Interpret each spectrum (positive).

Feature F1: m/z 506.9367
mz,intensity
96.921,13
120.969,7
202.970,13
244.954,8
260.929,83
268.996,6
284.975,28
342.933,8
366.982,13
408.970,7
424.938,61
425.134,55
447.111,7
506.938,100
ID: Reads as inorganic or metal-containing ion. RT = 26 s

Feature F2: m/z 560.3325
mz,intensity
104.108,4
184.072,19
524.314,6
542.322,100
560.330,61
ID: Neutral losses: H2O to 542.322. Candidate ion formulas, none certain: C28H51NO8P+ (95% of fragment height); C30H46N3O7+ (95% of fragment height). Top candidate: [M+H]+ of C28H50NO8P. Under C28H51NO8P+: main product ions: 542.322 C28H49NO7P+, 524.314 C28H47NO6P+, 184.072 C5H15NO4P+. RT = 37 s

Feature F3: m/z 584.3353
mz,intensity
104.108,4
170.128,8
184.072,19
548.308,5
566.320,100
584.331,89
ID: Tentatively the lipid LPC 22:6;O (C30H50NO8P, [M+H]+). RT = 44 s.
Peak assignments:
- 104.108: C5H14NO+
- 184.072: C5H15NO4P+
- 566.320: C30H49NO7P+ (loss of H2O)
- 584.331: C30H51NO8P+ (precursor)

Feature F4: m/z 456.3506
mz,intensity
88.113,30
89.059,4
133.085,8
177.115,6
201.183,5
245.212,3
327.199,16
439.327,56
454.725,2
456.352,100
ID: Fragments with one fitting formula: 89.059 C4H9O2+, 88.113 C5H14N+. RT = 46 s

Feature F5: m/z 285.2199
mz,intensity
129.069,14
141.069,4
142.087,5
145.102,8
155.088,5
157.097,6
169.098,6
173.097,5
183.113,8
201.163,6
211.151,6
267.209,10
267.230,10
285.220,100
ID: Neutral losses: H2O to 267.209. Fragments with one fitting formula: 145.102 C11H13+, 142.087 C7H12NO2+, 129.069 C10H9+. RT = 48 s

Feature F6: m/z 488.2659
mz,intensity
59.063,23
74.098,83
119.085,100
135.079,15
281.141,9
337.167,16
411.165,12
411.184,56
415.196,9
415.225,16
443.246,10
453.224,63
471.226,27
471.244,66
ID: Fragments with one fitting formula: 119.085 C9H11+. RT = 54 s

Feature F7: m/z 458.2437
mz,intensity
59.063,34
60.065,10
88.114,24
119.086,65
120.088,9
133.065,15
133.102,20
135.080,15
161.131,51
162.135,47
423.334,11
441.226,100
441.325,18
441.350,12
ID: Fragments with one fitting formula: 133.102 C10H13+, 119.086 C9H11+. RT = 61 s

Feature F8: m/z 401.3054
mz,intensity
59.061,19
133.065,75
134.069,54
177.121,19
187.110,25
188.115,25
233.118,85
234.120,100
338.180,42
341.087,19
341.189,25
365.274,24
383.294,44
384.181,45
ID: Neutral losses: H2O to 383.294. Fragments with one fitting formula: 59.061 C2H7N2+. RT = 66 s

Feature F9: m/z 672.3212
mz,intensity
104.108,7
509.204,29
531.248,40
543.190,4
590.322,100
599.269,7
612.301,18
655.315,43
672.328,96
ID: Neutral losses: C2H4O2 to 612.301. Fragments with one fitting formula: 104.108 C5H14NO+. RT = 75 s

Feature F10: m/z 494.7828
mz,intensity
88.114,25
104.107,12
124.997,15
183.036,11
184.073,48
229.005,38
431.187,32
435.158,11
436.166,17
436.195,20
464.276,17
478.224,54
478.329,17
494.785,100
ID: Fragments with one fitting formula: 104.107 C5H14NO+. Commonly read as 104.107 (choline), though other structures fit. RT = 102 s

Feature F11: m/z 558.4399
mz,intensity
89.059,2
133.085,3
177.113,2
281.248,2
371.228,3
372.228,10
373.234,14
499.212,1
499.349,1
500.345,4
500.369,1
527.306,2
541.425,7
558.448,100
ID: Fragments with one fitting formula: 89.059 C4H9O2+. RT = 102 s

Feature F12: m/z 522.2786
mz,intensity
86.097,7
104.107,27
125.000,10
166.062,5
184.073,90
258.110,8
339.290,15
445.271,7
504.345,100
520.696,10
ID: Fragments with one fitting formula: 104.107 C5H14NO+, 86.097 C5H12N+. Commonly read as 104.107 (choline), though other structures fit. RT = 105 s

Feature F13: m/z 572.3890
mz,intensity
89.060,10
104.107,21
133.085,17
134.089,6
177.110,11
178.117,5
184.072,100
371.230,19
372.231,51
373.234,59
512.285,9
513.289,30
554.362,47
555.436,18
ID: Fragments with one fitting formula: 104.107 C5H14NO+, 89.060 C4H9O2+. Commonly read as 104.107 (choline), though other structures fit. RT = 115 s

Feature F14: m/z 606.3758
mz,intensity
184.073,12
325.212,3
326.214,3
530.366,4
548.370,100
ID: Candidate ion formulas, none certain: C30H57NO9P+ (100% of fragment height). RT = 118 s

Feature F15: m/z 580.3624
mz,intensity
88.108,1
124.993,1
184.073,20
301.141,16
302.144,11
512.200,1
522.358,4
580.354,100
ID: Candidate ion formulas, none certain: C28H55NO9P+ (84% of fragment height). RT = 127 s

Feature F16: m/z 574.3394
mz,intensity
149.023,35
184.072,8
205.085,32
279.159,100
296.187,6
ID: Tentative composition C32H48NO8+. Another ion of the same compound would help confirm this. RT = 133 s.
Peak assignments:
- 149.023: C8H5O3+
- 205.085: C12H13O3+
- 279.159: C16H23O4+
- 296.187: C16H26NO4+

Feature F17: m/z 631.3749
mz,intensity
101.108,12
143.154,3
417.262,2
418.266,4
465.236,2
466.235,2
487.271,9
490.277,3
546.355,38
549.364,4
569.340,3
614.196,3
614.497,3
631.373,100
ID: Fragments with one fitting formula: 143.154 C8H19N2+, 101.108 C5H13N2+. RT = 137 s

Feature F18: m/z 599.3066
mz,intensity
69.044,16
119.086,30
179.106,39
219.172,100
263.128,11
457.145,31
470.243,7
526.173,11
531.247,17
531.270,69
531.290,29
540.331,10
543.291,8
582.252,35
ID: Fragments with one fitting formula: 119.086 C9H11+, 69.044 C3H5N2+. RT = 162 s

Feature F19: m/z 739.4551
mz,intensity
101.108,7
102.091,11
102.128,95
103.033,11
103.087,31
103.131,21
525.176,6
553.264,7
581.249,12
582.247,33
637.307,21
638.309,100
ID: Fragments with one fitting formula: 103.087 C4H11N2O+, 102.128 C6H16N+. RT = 165 s

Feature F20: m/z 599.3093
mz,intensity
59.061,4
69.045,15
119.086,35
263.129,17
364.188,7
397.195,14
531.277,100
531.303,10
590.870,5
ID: Fragments with one fitting formula: 119.086 C9H11+, 69.045 C3H5N2+. RT = 183 s

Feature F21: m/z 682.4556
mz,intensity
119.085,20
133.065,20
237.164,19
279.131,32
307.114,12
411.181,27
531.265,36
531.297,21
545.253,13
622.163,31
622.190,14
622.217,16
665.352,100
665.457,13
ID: Fragments with one fitting formula: 119.085 C9H11+. RT = 210 s

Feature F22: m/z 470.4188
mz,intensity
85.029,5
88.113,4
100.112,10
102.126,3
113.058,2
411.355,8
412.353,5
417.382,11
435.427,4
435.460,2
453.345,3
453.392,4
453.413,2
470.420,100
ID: Neutral losses: NH3 to 453.392. Fragments with one fitting formula: 100.112 C6H14N+, 88.113 C5H14N+, 85.029 C4H5O2+. RT = 213 s

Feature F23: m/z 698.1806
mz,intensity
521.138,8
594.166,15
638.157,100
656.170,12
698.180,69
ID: Neutral losses: C2H2O to 656.170, C2H4O2 to 638.157. RT = 244 s

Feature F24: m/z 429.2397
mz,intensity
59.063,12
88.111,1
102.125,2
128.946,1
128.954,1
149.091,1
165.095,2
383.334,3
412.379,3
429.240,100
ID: Tentative composition C24H38KO4+. Another ion of the same compound would help confirm this. RT = 245 s

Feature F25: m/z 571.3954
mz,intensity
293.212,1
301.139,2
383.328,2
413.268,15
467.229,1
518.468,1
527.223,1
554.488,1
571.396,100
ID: Tentative composition C33H56NaO6+. RT = 253 s.
Candidates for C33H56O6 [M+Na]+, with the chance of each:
- CCCCCCCCC(=O)OC1CCC2(C)C(C1)CC(O)C1C2CC(O)C2(C)C(C(C)CCC(=O)O)CCC12 (0.41)
- none of these (0.59)
Peak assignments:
- 293.212: C18H29O3+
- 301.139: C16H22NaO4+
- 383.328: C25H44NaO+
- 413.268: C24H38NaO4+
- 571.396: C33H56NaO6+ (precursor)

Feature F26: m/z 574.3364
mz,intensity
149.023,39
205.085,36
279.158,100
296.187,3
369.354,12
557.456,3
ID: Candidate ion formulas, none certain: C32H48NO8+ (94% of fragment height). RT = 268 s

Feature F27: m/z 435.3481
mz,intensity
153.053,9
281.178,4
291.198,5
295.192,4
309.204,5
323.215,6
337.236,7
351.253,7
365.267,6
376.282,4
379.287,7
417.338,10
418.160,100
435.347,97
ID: Tentative composition C27H47O4+. A better scan would help confirm this. RT = 276 s

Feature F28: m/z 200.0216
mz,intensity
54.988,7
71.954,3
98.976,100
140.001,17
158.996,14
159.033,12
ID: Likely calcium adduct ion: CaC6H10NO4+. RT = 308 s

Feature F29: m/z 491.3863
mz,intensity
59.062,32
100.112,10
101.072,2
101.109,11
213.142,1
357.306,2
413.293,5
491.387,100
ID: Fragments with one fitting formula: 101.072 C4H9N2O+, 100.112 C6H14N+. RT = 310 s

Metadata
Organism or sample type: Mus musculus
This injection: material: plasma; treatment: high-fat diet; strain: C57BL/6; time: 16 weeks of age
Title: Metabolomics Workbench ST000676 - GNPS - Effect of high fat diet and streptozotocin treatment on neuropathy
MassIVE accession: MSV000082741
